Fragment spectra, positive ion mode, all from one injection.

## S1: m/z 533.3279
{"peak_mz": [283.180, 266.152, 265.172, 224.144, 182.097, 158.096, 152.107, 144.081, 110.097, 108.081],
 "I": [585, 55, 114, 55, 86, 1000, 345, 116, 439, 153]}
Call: Ranked ion formulas (unconfirmed): C22H49N2O12+ (score 0.10, explains 85%). Fragments with one fitting formula: 158.096 C11H12N+, 144.081 C10H10N+, 110.097 C7H12N+, 108.081 C7H10N+. tR 5.4 min.

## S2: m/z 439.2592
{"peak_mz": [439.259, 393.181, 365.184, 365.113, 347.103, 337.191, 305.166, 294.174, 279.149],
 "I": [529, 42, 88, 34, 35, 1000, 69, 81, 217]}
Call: C26H35N2O4+; most likely C26H34N2O4 as [M+H]+. No structure assigned. tR 5.5 min.
Assigned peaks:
  279.149 C18H19N2O+
  305.166 C20H21N2O+
  337.191 C21H25N2O2+
  439.259 precursor
Candidates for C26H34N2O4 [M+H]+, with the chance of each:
  COC(=O)C1=C2Nc3ccccc3C23CCN2CCCC(C(C)OC(=O)CC(C)C)(C1)C23: 0.40
  CCC(C)C(=O)OC(C)C12CCCN3CCC4(C(=C(C(=O)OC)C1)Nc1ccccc14)C32 (in silico): 0.03
  none of these: 0.57

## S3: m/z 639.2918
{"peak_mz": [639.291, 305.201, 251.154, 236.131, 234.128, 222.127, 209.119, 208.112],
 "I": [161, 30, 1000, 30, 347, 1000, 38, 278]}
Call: Tentative composition C32H45O13+. What was isolated is the M+2 isotope of that ion. tR 5.6 min.

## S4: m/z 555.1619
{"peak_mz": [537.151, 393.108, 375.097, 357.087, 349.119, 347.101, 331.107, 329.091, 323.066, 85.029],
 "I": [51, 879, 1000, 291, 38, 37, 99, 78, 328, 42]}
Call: Ranked ion formulas (unconfirmed): C27H27N2O11+ (score 0.25, explains 100%). Mass differences fit C6H10O5 to 393.108, C6H12O6 to 375.097. tR 5.6 min.

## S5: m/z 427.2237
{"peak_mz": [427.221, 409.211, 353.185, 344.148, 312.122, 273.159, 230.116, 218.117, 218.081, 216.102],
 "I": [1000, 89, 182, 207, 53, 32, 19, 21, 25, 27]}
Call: Tentative composition C24H31N2O5+. tR 5.7 min.
Assigned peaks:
  216.102 C13H14NO2+
  218.081 C12H12NO3+
  218.117 C13H16NO2+
  312.122 C18H18NO4+
  344.148 C19H22NO5+ (loss of C5H9N)
  353.185 C21H25N2O3+ (loss of C3H6O2)
  409.211 C24H29N2O4+ (loss of H2O)
  427.221 precursor

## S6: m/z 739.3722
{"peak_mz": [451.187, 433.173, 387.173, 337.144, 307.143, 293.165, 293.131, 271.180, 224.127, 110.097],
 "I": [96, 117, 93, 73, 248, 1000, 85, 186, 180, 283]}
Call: Ranked ion formulas (unconfirmed): C43H55N4O3S2+ (score 0.11, explains 97%). Fragments with one fitting formula: 110.097 C7H12N+. tR 5.7 min.

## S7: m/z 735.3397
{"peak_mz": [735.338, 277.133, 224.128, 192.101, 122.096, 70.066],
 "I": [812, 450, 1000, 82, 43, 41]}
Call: Ranked ion formulas (unconfirmed): C29H55N2O19+ (score 0.21, explains 84%). tR 5.7 min.

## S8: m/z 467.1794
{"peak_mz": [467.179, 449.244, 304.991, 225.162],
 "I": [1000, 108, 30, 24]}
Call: Composition C23H28N2NaO7+; not identified further. Another ion of the same compound would help confirm this. tR 5.8 min.

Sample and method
Organism: Ochrosia elliptica
Acquired on: Orbitrap Fusion
Sample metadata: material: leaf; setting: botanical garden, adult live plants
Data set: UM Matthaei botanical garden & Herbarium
Keywords: Plant peptides
